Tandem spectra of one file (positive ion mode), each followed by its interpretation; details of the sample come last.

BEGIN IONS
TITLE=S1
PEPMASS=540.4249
102.0931 9
123.1181 11 C9H15+
283.2623 44 C18H35O2+
284.2666 9
300.2917 4
340.3203 100 C21H42NO2+
341.3243 22
342.3313 2
366.3386 4 C23H44NO2+
537.6165 3
540.4285 14 C31H58NO6+ precursor
END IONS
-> C31H58NO6+; most likely C31H57NO6 as [M+H]+. No structure assigned. Class: Fatty Acyls. RT = 6.8 min.
Chance of each structure for C31H57NO6 [M+H]+: CCCCCCCCCCCCCCCC(=O)OCCN1C(C)(C)CC(OC(=O)CCC(=O)O)CC1(C)C (in silico), p=23% | other, p=77%

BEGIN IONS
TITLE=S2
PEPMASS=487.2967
99.0160 3
110.0727 3
161.0895 4
179.1038 2
185.1031 2
214.0663 2
220.1328 3
263.0461 38 C13H12O4P+
264.0517 14
269.0684 3
281.0542 3
319.1089 72 C17H20O4P+
320.1103 9
337.1130 13
356.1167 4
374.1640 3
375.1714 100 C21H28O4P+
376.1761 28
389.2686 3
431.2355 8 C25H36O4P+ loss of C4H8
432.2410 5
471.3402 3
END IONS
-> Tentatively CC(C)(C)c1cc2c(c(C(C)(C)C)c1)OP(=O)(O)Oc1c(cc(C(C)(C)C)cc1C(C)(C)C)C2 (C29H43O4P, [M+H]+). RT = 6.8 min.
Chance of each structure for C29H43O4P [M+H]+: CC(C)(C)c1cc2c(c(C(C)(C)C)c1)OP(=O)(O)Oc1c(cc(C(C)(C)C)cc1C(C)(C)C)C2, p=56% | other, p=44%

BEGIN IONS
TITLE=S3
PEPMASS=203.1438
105.0716 6
107.0502 100 C7H7O+ loss of C7H12
120.0597 7
121.0666 5
133.0688 16
134.0728 8
135.0828 15
148.0803 5
149.0943 9
163.0341 5
163.0968 6
175.1276 6
END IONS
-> C14H19O+; most likely C14H18O as [M+H]+. No structure assigned. A better scan would help confirm this. RT = 6.9 min

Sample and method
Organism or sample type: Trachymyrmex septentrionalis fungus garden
Acquired on: maXis
Extract: dichloromethane:methanol 2:1
Method: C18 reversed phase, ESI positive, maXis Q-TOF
Material: fungus garden
Project: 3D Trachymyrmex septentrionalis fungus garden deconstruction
